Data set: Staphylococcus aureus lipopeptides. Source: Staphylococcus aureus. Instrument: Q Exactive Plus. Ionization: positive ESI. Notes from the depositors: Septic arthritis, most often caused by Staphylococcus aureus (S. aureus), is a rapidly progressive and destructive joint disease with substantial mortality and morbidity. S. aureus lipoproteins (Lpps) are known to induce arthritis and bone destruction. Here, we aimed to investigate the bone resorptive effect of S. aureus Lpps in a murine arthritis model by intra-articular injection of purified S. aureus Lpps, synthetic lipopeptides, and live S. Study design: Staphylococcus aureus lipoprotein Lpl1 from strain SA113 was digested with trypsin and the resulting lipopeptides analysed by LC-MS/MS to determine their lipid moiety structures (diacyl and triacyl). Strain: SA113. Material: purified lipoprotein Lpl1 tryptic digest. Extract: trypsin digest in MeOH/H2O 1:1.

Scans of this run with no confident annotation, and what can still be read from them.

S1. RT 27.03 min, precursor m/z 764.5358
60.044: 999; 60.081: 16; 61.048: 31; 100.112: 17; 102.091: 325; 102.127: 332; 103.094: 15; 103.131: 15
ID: Low-mass fragments fit 102.127 C6H16N+, 102.091 C5H12NO+, 60.044 C2H6NO+.

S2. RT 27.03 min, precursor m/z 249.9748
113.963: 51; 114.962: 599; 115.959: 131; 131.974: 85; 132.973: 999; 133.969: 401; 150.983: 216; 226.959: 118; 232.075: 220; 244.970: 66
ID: Reads as inorganic or metal-containing ion.

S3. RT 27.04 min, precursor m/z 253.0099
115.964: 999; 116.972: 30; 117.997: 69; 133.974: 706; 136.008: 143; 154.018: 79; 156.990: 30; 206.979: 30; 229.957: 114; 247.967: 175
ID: Reads as inorganic or metal-containing ion.

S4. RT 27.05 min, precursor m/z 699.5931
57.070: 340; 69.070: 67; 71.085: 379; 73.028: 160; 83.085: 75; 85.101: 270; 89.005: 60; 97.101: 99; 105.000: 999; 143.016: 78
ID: Best ion formula, uncertain: C42H83O5S+.
Peak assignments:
  57.070 C4H9+
  69.070 C5H9+
  71.085 C5H11+
  73.028 C3H5O2+
  83.085 C6H11+
  85.101 C6H13+
  89.005 C3H5OS+
  97.101 C7H13+
  105.000 C3H5O2S+
  143.016 C6H7O2S+

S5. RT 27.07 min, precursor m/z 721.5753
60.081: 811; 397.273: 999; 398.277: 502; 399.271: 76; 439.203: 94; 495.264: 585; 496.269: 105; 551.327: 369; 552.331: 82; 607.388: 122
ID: Best ion formula, uncertain: C42H82NaO5S+. Another ion of the same compound would help confirm this. Some main peaks are unassigned, so the spectrum may be mixed.

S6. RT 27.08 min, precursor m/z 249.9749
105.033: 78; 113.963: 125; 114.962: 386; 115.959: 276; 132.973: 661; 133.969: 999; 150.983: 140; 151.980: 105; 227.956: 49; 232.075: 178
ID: Reads as inorganic or metal-containing ion.

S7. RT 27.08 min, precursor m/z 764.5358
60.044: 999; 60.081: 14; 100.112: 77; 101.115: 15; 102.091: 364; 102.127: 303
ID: Low-mass fragments fit 102.127 C6H16N+, 102.091 C5H12NO+, 100.112 C6H14N+, 60.044 C2H6NO+.

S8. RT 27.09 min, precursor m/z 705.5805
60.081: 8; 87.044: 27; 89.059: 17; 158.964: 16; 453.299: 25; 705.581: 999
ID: Tentatively octadecyl 3-(3-octadecoxy-3-oxopropyl)sulfanylpropanoate, CCCCCCCCCCCCCCCCCCOC(=O)CCSCCC(=O)OCCCCCCCCCCCCCCCCCC or a related isomer (C42H82O4S, [M+Na]+).
Peak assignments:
  87.044 C4H7O2+
  453.299 C24H46NaO4S+
  705.581 precursor

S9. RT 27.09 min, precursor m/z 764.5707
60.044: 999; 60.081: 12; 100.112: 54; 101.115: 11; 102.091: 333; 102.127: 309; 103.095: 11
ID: Low-mass fragments fit 102.127 C6H16N+, 102.091 C5H12NO+, 100.112 C6H14N+, 60.044 C2H6NO+.

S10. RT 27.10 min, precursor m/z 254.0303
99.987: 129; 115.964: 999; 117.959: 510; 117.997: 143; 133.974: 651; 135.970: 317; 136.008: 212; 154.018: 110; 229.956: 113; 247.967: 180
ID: Reads as inorganic or metal-containing ion.

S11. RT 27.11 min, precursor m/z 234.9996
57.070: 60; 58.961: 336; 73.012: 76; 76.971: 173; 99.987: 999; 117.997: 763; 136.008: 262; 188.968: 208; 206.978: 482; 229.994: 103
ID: Reads as inorganic or metal-containing ion.

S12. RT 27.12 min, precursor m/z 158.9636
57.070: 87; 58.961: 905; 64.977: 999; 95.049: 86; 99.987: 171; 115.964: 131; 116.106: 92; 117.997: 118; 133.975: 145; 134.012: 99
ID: No confident match or formula.

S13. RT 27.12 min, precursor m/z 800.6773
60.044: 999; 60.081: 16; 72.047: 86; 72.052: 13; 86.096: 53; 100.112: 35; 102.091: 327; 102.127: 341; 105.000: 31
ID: Low-mass fragments fit 102.127 C6H16N+, 102.091 C5H12NO+, 86.096 C5H12N+, 60.044 C2H6NO+.

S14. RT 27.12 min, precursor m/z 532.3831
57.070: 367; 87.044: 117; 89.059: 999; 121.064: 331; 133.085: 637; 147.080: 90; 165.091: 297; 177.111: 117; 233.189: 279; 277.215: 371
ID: [M+NH4]+ of C28H50O8, probably CC(C)(C)CC(C)(C)c1ccc(OCCOCCOCCOCCOCCOCCOCCO)cc1. Class: Benzene and substituted derivatives.
Peak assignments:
  57.070 C4H9+ (*C(C)(C)C)
  87.044 C4H7O2+
  121.064 C8H9O+
  147.080 C10H11O+
  165.091 C10H13O2+
  233.189 C16H25O+ (*CCOc1ccc(C(C)(C)CC(C)(C)C)cc1)
  277.215 C18H29O2+ (*CCOCCOc1ccc(C(C)(C)CC(C)(C)C)cc1)
Candidates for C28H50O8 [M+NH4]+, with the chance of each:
  CC(C)(C)CC(C)(C)c1ccc(OCCOCCOCCOCCOCCOCCOCCO)cc1: 0.78
  other: 0.22

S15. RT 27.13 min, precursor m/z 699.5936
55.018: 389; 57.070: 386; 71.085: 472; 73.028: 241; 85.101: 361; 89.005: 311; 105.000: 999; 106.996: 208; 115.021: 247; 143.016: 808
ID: Best ion formula, uncertain: C42H83O5S+. A better scan would help confirm this.
Peak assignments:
  55.018 C3H3O+
  57.070 C4H9+
  71.085 C5H11+
  73.028 C3H5O2+
  85.101 C6H13+
  89.005 C3H5OS+
  105.000 C3H5O2S+
  115.021 C5H7OS+
  143.016 C6H7O2S+
Candidates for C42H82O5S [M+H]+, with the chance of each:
  octadecyl 3-(3-octadecoxy-3-oxopropyl)sulfinylpropanoate, CCCCCCCCCCCCCCCCCCOC(=O)CCS(=O)CCC(=O)OCCCCCCCCCCCCCCCCCC: 0.17
  other: 0.83
